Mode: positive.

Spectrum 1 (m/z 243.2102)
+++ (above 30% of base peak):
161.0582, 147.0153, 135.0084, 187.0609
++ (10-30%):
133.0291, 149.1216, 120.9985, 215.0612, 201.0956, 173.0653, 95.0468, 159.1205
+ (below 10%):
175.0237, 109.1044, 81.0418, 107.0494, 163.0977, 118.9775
The ion is C18H27+. A better scan would help confirm this. Some main peaks are unassigned, so the spectrum may be mixed. Elutes at 1704 s.

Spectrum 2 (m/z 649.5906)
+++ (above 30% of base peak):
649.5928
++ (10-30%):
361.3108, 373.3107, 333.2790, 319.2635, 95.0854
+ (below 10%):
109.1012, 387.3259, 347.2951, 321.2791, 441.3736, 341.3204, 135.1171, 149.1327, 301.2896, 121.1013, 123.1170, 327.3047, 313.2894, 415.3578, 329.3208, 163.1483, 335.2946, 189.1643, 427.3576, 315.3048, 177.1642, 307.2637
A weak lead: CE 18:2, C45H76O2, [M+H]+. Estimated probability 0.51. Elutes at 1704 s.
Peaks: 649.5928 C45H77O2+ precursor; 441.3736 C30H49O2+; 427.3576 C29H47O2+; 415.3578 C28H47O2+; 387.3259 C26H43O2+; 373.3107 C25H41O2+; 361.3108 C24H41O2+; 347.2951 C23H39O2+; 341.3204 C25H41+; 335.2946 C22H39O2+; 333.2790 C22H37O2+; 329.3208 C24H41+; 327.3047 C24H39+; 321.2791 C21H37O2+; 319.2635 C21H35O2+; 315.3048 C23H39+; 313.2894 C23H37+; 307.2637 C20H35O2+; 301.2896 C22H37+; 189.1643 C14H21+; 177.1642 C13H21+; 163.1483 C12H19+; 149.1327 C11H17+; 135.1171 C10H15+; 123.1170 C9H15+; 121.1013 C9H13+; 109.1012 C8H13+; 95.0854 C7H11+

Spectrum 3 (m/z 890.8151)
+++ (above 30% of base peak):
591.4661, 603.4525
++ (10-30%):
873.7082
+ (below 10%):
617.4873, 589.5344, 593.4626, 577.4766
The ion is C56H108NO6+. A better scan would help confirm this. Some main peaks are unassigned, so the spectrum may be mixed. Elutes at 1706 s.

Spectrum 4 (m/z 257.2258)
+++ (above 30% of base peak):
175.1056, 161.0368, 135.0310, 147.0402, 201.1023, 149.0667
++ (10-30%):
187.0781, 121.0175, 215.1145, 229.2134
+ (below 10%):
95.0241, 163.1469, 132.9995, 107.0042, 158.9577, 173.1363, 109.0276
The ion is C19H29+. A better scan would help confirm this. Some main peaks are unassigned, so the spectrum may be mixed. Elutes at 1707 s.

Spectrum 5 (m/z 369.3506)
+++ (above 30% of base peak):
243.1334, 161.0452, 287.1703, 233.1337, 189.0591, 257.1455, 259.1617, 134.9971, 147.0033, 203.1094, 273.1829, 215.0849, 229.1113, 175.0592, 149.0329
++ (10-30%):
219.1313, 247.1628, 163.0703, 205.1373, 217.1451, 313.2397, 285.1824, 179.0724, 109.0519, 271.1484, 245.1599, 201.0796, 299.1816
The ion is C27H45+. A better scan would help confirm this. Some main peaks are unassigned, so the spectrum may be mixed. Elutes at 1711 s.

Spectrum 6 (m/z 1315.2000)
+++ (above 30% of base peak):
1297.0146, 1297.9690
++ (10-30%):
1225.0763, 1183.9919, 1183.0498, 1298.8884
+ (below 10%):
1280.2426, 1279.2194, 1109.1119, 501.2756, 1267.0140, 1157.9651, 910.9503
The ion is C90H156NO4+. This ion alone may not settle the call. Some main peaks are unassigned, so the spectrum may be mixed. Elutes at 1711 s.

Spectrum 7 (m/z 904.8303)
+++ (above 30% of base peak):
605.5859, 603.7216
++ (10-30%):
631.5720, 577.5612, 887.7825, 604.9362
The ion is C57H110NO6+. A better scan would help confirm this. Elutes at 1713 s.

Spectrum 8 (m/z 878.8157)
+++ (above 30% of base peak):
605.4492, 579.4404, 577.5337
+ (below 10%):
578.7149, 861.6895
Tentative composition C55H108NO6+. Some main peaks are unassigned, so the spectrum may be mixed. Elutes at 1716 s.

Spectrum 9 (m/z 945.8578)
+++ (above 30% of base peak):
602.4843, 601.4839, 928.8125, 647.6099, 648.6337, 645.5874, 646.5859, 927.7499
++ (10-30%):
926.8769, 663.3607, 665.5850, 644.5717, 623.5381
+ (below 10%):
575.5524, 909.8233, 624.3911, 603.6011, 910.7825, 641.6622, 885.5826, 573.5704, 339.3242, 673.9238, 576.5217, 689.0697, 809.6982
Tentative composition C59H113N2O6+. This ion alone may not settle the call. Elutes at 1716 s.

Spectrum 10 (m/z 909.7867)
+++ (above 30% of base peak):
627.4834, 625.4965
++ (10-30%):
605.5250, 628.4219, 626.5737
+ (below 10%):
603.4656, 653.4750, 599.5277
The ion is C57H106NaO6+. A better scan would help confirm this. Some main peaks are unassigned, so the spectrum may be mixed. Elutes at 1718 s.

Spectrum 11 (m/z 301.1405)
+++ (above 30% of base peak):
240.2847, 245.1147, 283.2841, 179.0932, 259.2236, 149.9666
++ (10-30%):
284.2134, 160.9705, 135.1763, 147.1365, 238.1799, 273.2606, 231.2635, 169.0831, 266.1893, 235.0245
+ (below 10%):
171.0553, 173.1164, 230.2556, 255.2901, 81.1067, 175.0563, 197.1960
Tentative composition C16H22NaO4+. A better scan would help confirm this. Some main peaks are unassigned, so the spectrum may be mixed. Elutes at 1719 s.

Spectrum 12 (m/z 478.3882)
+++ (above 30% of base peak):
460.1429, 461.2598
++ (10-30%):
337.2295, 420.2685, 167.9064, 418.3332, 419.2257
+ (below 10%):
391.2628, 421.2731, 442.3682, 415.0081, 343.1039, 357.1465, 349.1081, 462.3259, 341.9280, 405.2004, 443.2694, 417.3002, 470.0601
Tentative composition C29H52NO4+. A better scan would help confirm this. Some main peaks are unassigned, so the spectrum may be mixed. Elutes at 1729 s.

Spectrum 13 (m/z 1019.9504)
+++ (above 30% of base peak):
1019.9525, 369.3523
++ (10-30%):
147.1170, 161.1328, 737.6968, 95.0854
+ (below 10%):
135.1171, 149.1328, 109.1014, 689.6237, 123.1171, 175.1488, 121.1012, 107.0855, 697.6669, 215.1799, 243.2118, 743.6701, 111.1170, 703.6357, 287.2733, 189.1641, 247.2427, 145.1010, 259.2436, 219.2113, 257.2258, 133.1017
C72H123O2+; most likely C72H122O2 as [M+H]+. No structure assigned. A better scan would help confirm this. Estimated probability 0.71. Elutes at 1742 s.
Candidates for C72H122O2 [M+H]+, with the chance of each: CC(C)CCCC(C)C1CCC2C3CC=C4CC(CCCCCCCCC=CCCCCCCCC(=O)OC5CCC6(C)C(=CCC7C6CCC6(C)C(C(C)CCCC(C)C)CCC76)C5)CCC4(C)C3CCC12C (0.25); something else (0.75)
Peaks: 1019.9525 C72H123O2+ precursor; 743.6701 C52H87O2+; 737.6968 C54H89+; 697.6669 C51H85+; 689.6237 C48H81O2+; 369.3523 C27H45+; 287.2733 C21H35+; 257.2258 C19H29+; 247.2427 C18H31+; 243.2118 C18H27+; 219.2113 C16H27+; 215.1799 C16H23+; 189.1641 C14H21+; 175.1488 C13H19+; 161.1328 C12H17+; 149.1328 C11H17+; 147.1170 C11H15+; 145.1010 C11H13+; 135.1171 C10H15+; 133.1017 C10H13+; 123.1171 C9H15+; 121.1012 C9H13+; 111.1170 C8H15+; 109.1014 C8H13+; 107.0855 C8H11+; 95.0854 C7H11+

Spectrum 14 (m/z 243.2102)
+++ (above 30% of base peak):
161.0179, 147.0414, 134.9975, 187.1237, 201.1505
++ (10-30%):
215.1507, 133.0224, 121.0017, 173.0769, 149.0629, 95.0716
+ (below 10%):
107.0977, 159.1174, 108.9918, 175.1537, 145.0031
The ion is C18H27+. A better scan would help confirm this. Some main peaks are unassigned, so the spectrum may be mixed. Elutes at 1747 s.

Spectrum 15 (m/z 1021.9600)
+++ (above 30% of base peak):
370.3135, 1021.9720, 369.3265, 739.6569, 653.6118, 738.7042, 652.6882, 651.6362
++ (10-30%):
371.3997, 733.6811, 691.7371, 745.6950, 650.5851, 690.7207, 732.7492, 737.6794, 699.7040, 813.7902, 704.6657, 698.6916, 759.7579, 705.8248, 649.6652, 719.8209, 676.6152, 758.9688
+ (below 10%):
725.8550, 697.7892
Tentative composition C72H123O2+. What was isolated is the M+2 isotope of that ion. Elutes at 1748 s.

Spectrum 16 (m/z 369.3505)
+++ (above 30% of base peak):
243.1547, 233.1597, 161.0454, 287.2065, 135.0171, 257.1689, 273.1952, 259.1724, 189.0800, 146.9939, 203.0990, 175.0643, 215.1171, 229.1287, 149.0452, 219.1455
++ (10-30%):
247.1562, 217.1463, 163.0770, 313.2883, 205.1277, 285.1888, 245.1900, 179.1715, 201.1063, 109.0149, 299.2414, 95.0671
The ion is C27H45+. A better scan would help confirm this. Some main peaks are unassigned, so the spectrum may be mixed. Elutes at 1749 s.

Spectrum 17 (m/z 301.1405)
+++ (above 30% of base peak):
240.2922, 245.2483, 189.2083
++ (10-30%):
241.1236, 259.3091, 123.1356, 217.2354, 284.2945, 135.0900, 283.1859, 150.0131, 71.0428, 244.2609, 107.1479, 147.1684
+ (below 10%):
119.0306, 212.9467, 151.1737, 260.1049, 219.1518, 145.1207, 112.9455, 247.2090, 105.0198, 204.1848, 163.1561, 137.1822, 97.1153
Tentative composition C16H22NaO4+. A better scan would help confirm this. Some main peaks are unassigned, so the spectrum may be mixed. Elutes at 1752 s.

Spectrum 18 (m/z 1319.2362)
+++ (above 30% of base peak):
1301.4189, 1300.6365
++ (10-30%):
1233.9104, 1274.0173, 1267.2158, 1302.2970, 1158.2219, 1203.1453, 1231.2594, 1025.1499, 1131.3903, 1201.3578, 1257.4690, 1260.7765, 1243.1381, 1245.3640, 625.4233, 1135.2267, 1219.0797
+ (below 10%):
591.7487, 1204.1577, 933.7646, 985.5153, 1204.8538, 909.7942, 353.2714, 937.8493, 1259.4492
Tentative composition C90H160NO4+. This ion alone may not settle the call. Elutes at 1753 s.

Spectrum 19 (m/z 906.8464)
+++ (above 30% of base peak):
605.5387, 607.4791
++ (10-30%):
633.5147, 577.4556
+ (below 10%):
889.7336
Tentative composition C57H112NO6+. A better scan would help confirm this. Estimated probability 0.73. Elutes at 1755 s.
Peaks: 605.5387 C38H71NO4+•

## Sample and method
Sample origin: Homo sapiens
Acquired on: LTQ Velos ETD
This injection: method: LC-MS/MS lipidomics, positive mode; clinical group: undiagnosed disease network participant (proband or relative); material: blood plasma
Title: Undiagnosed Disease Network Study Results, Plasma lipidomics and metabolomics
